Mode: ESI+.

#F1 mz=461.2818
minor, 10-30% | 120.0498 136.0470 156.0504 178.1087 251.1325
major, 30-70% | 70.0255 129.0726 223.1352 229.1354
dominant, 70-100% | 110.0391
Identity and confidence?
Unknown. It comes off at 15 s.

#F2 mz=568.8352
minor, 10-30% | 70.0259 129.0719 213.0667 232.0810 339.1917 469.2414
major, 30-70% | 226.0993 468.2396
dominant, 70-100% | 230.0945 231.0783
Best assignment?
Unassigned. It comes off at 180 s.

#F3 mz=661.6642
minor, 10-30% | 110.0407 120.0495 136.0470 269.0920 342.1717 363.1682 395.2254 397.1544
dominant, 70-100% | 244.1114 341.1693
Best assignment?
No confident match or formula. It comes off at 243 s.

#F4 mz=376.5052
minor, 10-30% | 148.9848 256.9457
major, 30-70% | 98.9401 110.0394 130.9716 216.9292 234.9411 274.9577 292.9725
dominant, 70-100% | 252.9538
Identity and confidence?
Likely inorganic or metal-containing ion. It comes off at 580 s.

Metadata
MS platform: impact HD
Run type: blank
Data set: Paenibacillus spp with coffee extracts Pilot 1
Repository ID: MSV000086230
